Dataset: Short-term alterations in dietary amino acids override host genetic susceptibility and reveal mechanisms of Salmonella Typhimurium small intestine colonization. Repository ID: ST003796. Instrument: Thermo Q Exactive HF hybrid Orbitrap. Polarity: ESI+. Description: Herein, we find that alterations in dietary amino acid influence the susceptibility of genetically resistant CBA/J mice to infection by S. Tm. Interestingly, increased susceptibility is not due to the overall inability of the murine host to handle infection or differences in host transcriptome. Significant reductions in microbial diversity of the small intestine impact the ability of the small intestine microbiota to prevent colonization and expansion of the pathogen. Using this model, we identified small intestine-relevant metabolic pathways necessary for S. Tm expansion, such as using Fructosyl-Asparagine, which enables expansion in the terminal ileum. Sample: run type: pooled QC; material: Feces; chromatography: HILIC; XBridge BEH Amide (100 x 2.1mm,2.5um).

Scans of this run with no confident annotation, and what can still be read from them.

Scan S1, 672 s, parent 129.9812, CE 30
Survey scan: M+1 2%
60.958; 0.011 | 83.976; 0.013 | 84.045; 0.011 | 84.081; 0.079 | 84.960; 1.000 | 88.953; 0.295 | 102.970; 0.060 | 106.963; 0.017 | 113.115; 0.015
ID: Likely inorganic or metal-containing ion.

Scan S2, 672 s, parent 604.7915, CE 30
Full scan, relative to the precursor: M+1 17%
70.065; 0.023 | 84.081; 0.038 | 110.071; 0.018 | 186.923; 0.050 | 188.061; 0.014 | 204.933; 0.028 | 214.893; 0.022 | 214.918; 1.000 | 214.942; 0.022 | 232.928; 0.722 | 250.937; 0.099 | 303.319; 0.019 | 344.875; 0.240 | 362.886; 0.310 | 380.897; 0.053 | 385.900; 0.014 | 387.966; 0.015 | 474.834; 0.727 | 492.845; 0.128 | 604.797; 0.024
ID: Likely inorganic or metal-containing ion.

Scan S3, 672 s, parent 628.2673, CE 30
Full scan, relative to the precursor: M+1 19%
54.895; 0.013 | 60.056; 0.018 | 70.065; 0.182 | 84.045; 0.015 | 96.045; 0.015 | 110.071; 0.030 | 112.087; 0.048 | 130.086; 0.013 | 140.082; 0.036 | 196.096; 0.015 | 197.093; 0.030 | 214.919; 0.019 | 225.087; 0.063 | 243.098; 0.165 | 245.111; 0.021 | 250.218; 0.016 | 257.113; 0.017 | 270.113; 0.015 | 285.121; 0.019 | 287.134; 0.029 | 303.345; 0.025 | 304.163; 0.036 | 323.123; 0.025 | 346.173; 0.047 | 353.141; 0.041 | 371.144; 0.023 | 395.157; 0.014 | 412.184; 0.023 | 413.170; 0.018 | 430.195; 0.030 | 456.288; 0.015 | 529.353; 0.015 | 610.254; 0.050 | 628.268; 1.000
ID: Neutral losses: C12H20O10 to 304.163. Low-mass fragments fit 140.082 C6H10N3O+, 130.086 C6H12NO2+, 112.087 C5H10N3+, 110.071 C5H8N3+, 84.045 C4H6NO+, 70.065 C4H8N+. Possible markers: 110.071 (histidine immonium), 70.065 (proline immonium).

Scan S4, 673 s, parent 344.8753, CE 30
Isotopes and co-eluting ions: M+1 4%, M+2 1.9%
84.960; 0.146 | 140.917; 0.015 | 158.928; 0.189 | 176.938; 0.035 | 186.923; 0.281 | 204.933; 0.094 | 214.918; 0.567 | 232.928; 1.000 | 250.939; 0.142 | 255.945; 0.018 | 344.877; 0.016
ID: Likely inorganic or metal-containing ion.

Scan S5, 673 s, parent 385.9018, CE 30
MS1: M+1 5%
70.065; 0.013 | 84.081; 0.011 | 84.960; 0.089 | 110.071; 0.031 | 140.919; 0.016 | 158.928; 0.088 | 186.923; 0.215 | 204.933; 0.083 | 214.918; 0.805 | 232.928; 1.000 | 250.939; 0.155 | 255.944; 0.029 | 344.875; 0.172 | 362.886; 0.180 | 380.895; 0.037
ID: Likely inorganic or metal-containing ion.

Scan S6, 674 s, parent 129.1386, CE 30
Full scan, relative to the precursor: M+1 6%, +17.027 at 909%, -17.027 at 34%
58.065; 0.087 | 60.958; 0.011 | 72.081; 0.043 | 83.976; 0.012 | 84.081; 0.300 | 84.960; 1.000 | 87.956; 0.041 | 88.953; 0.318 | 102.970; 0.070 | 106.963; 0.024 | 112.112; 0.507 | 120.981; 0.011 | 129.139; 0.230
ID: Composition C7H17N2+; not identified further. May be an in-source fragment. Some main peaks are unassigned, so the spectrum may be mixed.

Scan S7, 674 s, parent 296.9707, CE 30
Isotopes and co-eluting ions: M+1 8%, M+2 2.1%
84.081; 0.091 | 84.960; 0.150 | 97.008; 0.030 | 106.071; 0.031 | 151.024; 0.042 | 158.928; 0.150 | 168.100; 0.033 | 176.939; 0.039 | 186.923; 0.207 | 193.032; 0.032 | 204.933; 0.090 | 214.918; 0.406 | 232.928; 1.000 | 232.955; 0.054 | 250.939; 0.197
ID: Likely inorganic or metal-containing ion.

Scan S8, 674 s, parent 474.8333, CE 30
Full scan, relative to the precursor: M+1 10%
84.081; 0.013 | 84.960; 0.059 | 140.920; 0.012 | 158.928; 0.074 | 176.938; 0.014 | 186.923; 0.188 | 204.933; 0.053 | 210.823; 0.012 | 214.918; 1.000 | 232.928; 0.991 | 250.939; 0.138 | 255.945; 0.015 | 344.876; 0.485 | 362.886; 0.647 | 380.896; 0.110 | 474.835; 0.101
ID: Likely inorganic or metal-containing ion.

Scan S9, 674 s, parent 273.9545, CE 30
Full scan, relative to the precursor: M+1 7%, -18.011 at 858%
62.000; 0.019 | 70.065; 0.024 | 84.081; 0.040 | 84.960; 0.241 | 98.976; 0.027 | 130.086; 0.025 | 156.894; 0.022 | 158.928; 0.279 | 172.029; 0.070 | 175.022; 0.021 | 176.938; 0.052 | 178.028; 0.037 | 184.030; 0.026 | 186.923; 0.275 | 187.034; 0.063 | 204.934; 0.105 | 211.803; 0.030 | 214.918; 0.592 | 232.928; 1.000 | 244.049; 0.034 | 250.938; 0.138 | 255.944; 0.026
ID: Likely inorganic or metal-containing ion.

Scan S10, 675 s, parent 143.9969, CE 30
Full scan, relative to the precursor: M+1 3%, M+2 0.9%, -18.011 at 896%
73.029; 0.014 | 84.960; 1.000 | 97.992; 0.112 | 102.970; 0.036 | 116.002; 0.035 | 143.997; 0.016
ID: Likely inorganic or metal-containing ion.

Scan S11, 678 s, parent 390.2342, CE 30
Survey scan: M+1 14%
70.065; 0.042 C4H8N+ | 84.081; 0.817 C5H10N+ | 100.041; 0.021 | 101.107; 0.064 C5H13N2+ | 110.071; 0.023 | 116.975; 0.018 | 129.102; 0.313 C6H13N2O+ | 130.086; 0.085 C6H12NO2+ | 147.113; 0.139 C6H15N2O2+ | 198.125; 0.022 | 209.091; 0.040 | 216.135; 0.031 | 226.120; 0.091 C12H18O4+• | 227.105; 0.021 | 236.921; 0.025 | 244.129; 0.145 C10H18N3O4+ loss of C6H14N2O2 | 245.114; 0.066 C10H17N2O5+ loss of C6H15N3O | 262.139; 0.340 C10H20N3O5+ loss of C6H12N2O | 372.223; 0.175 | 373.209; 0.031 | 390.236; 1.000 precursor
ID: Ion C16H32N5O6+, likely [M+H]+ of C16H31N5O6; structure open.
Candidates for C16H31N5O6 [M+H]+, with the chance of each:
  lysylaspartyllysine, NCCCCC(N)C(=O)NC(CC(=O)O)C(=O)NC(CCCCN)C(=O)O (15%)
  not listed (85%)

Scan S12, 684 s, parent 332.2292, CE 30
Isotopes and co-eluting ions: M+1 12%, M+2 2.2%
84.081; 0.691 C5H10N+ | 101.107; 0.048 C5H13N2+ | 129.102; 0.360 C6H13N2O+ | 130.086; 0.071 C6H12NO2+ | 147.113; 0.097 C6H15N2O2+ loss of C8H15N3O2 | 169.098; 0.025 | 186.124; 0.110 C8H16N3O2+ loss of C6H14N2O2 | 187.108; 0.020 | 204.134; 0.221 C8H18N3O3+ loss of C6H12N2O | 314.218; 0.160 C14H28N5O3+ loss of H2O | 315.202; 0.020 | 332.229; 1.000 precursor
ID: Tentatively H-Lys-Gly-Lys-OH, NCCCCC(N)C(=O)NCC(=O)NC(CCCCN)C(=O)O or a related isomer (C14H29N5O4, [M+H]+).
Candidates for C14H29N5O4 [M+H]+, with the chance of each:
  H-Lys-Gly-Lys-OH, NCCCCC(N)C(=O)NCC(=O)NC(CCCCN)C(=O)O (53%)
  not listed (47%)

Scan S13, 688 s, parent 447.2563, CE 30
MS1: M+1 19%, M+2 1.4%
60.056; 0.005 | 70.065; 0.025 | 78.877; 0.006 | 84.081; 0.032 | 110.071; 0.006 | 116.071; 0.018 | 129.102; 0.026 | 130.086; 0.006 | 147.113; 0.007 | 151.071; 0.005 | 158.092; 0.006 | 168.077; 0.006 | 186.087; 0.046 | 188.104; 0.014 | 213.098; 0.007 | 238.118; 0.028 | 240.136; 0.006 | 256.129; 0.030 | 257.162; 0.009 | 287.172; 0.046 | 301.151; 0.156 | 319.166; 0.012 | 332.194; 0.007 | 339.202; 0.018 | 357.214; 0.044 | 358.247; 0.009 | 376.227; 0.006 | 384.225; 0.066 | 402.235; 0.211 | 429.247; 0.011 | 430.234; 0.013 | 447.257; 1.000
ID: Neutral losses: CH3NO to 402.235. Candidate ion formulas, none certain: C18H35N6O7+ (score 0.72, explains 94%). If right, neutral C18H34N6O7, [M+H]+. Assuming C18H35N6O7+: main product ions: 429.247 C18H33N6O6+, 402.235 C17H32N5O6+, 384.225 C17H30N5O5+, 357.214 C16H29N4O5+, 339.202 C16H27N4O4+, 301.151 C12H21N4O5+, 287.172 C12H23N4O4+, 257.162 C11H21N4O3+, 256.129 C11H18N3O4+, 188.104 C7H14N3O3+, 186.087 C7H12N3O3+, 129.102 C6H13N2O+, 116.071 C5H10NO2+, 84.081 C5H10N+, 70.065 C4H8N+.

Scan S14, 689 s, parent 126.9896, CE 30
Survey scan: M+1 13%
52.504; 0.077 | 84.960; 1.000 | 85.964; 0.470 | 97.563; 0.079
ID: Likely inorganic or metal-containing ion.

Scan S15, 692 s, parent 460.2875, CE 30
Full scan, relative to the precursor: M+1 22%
70.065; 0.044 C4H8N+ | 84.045; 0.035 C4H6NO+ | 84.081; 0.445 C5H10N+ | 129.102; 0.283 C6H13N2O+ | 130.087; 0.043 C6H12NO2+ | 147.113; 0.060 C6H15N2O2+ | 178.119; 0.033 C6H16N3O3+ | 186.088; 0.029 C7H12N3O3+ | 195.114; 0.040 C10H15N2O2+ | 210.800; 0.042 | 232.933; 0.031 | 332.192; 0.184 C13H26N5O5+ loss of C6H12N2O | 442.279; 0.126 C19H36N7O5+ loss of H2O | 460.289; 1.000 precursor
ID: Ion C19H38N7O6+, likely [M+H]+ of C19H37N7O6; structure open.
